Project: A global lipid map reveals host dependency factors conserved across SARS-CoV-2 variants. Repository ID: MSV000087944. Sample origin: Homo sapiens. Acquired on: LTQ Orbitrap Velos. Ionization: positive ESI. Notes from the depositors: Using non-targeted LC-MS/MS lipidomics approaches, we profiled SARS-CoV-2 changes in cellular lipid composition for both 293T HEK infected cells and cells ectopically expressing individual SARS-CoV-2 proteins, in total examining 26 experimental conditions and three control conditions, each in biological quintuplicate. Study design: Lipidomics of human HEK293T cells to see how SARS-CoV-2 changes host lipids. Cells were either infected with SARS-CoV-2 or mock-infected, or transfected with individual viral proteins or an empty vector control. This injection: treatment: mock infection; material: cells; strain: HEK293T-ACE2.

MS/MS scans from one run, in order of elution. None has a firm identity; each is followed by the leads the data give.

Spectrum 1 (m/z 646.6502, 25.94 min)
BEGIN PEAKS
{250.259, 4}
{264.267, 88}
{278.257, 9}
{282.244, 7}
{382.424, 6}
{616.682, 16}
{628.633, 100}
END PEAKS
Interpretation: Composition C43H84NO2+; not identified further. This scan alone may not settle the call.

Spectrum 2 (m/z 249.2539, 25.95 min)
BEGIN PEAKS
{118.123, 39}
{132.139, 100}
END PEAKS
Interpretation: By mass alone: 132.139 C7H18NO+, 118.123 C6H16NO+.

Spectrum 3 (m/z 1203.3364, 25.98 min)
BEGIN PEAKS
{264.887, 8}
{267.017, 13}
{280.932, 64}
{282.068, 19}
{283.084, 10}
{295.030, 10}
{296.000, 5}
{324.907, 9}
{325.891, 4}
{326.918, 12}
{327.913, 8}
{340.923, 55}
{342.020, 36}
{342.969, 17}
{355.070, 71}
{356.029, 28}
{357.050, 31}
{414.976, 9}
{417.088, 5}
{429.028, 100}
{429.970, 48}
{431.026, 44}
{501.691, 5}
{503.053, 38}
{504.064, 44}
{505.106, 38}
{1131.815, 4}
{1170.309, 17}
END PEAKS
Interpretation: Likely siloxane background ion. This scan alone may not settle the call.

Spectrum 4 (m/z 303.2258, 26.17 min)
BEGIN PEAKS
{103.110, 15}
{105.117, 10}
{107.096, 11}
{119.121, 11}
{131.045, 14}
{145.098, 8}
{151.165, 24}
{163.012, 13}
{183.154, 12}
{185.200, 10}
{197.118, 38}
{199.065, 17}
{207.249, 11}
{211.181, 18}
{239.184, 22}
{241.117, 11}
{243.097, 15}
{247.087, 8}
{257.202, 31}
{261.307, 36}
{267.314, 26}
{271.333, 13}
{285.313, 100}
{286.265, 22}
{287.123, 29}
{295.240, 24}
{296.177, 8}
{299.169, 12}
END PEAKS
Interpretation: Ion formula probably C13H32N2NaO4+. Another ion of the same compound would help confirm this. Some main peaks are unassigned, so the spectrum may be mixed.

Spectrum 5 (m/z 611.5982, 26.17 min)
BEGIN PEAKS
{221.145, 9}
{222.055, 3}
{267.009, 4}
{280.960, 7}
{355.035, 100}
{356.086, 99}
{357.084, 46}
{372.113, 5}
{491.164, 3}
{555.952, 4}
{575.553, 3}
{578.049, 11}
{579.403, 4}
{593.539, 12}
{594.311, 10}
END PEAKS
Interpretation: Ion formula probably C39H79O4+. This scan alone may not settle the call. Some main peaks are unassigned, so the spectrum may be mixed.

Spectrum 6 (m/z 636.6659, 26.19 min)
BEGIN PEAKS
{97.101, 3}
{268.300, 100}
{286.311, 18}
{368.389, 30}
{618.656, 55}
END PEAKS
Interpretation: Tentatively N-[(2S,3R)-3-hydroxyoctadecan-2-yl]tetracosanamide, CCCCCCCCCCCCCCCCCCCCCCCC(=O)NC(C)C(O)CCCCCCCCCCCCCCC or a related isomer (C42H85NO2, [M+H]+).
Peak assignments: 268.300 C18H38N+ | 286.311 C18H40NO+ | 368.389 C24H50NO+ | 618.656 C42H84NO+
Chance of each structure for C42H85NO2 [M+H]+: N-[(2S,3R)-3-hydroxyoctadecan-2-yl]tetracosanamide, CCCCCCCCCCCCCCCCCCCCCCCC(=O)NC(C)C(O)CCCCCCCCCCCCCCC (0.53) | N-(1-hydroxyoctadecan-2-yl)tetracosanamide, CCCCCCCCCCCCCCCCCCCCCCCC(=O)NC(CO)CCCCCCCCCCCCCCCC (0.05) | none of these (0.42)

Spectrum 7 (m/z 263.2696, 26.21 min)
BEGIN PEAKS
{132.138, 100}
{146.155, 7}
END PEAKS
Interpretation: Ion formula probably C14H35N2O2+. This scan alone may not settle the call.
Peak assignments: 132.138 C7H18NO+ | 146.155 C8H20NO+

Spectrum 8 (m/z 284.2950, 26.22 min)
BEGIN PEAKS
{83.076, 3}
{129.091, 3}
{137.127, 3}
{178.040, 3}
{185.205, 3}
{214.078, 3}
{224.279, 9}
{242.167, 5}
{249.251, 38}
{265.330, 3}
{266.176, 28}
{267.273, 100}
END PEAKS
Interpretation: Ion formula probably C18H38NO+. Some main peaks are unassigned, so the spectrum may be mixed.

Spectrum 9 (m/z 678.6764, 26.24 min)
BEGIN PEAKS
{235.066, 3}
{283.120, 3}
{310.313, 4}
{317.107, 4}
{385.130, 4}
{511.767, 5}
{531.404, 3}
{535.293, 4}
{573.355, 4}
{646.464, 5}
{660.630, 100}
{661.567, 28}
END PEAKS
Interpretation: Ion formula probably C44H88NO3+. This scan alone may not settle the call. Some main peaks are unassigned, so the spectrum may be mixed.

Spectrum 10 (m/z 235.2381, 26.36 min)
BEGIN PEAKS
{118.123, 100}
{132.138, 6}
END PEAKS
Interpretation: Composition C12H31N2O2+; not identified further. This scan alone may not settle the call.
Peak assignments: 118.123 C6H16NO+ | 132.138 C7H18NO+

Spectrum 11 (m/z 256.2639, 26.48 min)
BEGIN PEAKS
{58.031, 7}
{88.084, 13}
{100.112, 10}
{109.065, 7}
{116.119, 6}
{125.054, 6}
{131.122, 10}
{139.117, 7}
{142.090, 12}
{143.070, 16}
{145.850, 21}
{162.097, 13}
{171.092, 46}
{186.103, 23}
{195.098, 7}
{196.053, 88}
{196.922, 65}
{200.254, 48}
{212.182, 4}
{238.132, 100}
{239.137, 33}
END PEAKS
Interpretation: By mass alone: 100.112 C6H14N+.

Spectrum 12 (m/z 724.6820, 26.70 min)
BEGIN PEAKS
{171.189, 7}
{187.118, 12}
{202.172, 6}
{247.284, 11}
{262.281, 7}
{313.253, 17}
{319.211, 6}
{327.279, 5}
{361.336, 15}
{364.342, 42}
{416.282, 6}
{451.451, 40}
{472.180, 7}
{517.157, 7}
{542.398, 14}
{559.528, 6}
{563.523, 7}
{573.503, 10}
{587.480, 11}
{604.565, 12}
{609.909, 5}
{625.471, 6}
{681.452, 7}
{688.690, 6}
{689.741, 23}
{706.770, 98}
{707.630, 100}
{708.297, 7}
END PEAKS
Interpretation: Ion formula probably C45H90NO5+. Some main peaks are unassigned, so the spectrum may be mixed.

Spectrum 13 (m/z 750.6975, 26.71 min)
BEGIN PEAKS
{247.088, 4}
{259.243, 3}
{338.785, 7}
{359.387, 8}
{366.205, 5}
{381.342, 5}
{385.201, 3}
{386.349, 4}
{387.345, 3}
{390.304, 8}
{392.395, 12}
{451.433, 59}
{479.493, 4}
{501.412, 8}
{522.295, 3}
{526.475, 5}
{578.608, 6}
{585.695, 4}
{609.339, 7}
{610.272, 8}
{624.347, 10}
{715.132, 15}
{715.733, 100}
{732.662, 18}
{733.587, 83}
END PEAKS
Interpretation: Ion formula probably C47H92NO5+. Some main peaks are unassigned, so the spectrum may be mixed.

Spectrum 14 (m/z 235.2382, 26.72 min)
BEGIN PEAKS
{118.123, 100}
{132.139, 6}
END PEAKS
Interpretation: Ion formula probably C12H31N2O2+.
Peak assignments: 118.123 C6H16NO+ | 132.139 C7H18NO+

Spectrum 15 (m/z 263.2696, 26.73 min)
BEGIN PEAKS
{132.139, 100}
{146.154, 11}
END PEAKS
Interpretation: Ion formula probably C14H35N2O2+. This scan alone may not settle the call.
Peak assignments: 132.139 C7H18NO+ | 146.154 C8H20NO+

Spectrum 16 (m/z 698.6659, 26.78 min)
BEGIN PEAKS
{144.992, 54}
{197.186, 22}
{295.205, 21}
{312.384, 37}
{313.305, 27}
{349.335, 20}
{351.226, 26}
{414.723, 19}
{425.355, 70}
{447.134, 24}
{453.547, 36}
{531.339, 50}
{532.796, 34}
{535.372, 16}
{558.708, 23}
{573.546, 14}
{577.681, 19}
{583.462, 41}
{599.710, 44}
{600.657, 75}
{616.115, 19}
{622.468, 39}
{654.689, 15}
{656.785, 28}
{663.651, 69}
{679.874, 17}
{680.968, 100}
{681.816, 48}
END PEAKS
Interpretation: Ion formula probably C43H88NO5+. Some main peaks are unassigned, so the spectrum may be mixed.

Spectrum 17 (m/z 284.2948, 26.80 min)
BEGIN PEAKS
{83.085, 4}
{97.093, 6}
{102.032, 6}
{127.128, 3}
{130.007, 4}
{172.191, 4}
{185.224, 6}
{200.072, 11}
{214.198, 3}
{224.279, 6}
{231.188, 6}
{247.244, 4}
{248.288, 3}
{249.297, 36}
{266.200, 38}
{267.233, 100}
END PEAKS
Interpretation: Ion formula probably C18H38NO+. Some main peaks are unassigned, so the spectrum may be mixed.

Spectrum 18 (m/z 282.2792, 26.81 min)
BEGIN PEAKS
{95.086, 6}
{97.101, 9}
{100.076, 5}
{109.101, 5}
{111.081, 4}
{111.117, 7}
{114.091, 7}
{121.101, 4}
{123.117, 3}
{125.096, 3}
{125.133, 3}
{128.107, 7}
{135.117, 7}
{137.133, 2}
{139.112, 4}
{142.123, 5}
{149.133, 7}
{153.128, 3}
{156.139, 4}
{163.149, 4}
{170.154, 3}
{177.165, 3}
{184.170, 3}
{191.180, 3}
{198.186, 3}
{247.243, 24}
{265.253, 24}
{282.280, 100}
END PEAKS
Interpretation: Tentatively the lipid FA 18:1 amide (C18H35NO, [M+H]+).
Peak assignments: 95.086 C7H11+ | 97.101 C7H13+ | 100.076 C5H10NO+ | 109.101 C8H13+ | 111.081 C7H11O+ | 111.117 C8H15+ | 114.091 C6H12NO+ | 121.101 C9H13+ | 123.117 C9H15+ | 125.096 C8H13O+ | 125.133 C9H17+ | 128.107 C7H14NO+ | 135.117 C10H15+ | 137.133 C10H17+ | 139.112 C9H15O+ | 142.123 C8H16NO+ | 149.133 C11H17+ | 153.128 C10H17O+ | 156.139 C9H18NO+ | 170.154 C10H20NO+ | 184.170 C11H22NO+ | 198.186 C12H24NO+ | 247.243 C18H31+ | 265.253 C18H33O+ | 282.280 C18H36NO+ (precursor)

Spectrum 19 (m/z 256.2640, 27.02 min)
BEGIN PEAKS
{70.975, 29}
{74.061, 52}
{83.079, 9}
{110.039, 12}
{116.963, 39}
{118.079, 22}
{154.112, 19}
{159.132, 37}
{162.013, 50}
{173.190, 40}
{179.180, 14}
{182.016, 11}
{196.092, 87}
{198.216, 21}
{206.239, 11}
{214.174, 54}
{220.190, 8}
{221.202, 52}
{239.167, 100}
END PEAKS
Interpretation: Ion formula probably C16H34NO+. This scan alone may not settle the call. Some main peaks are unassigned, so the spectrum may be mixed.
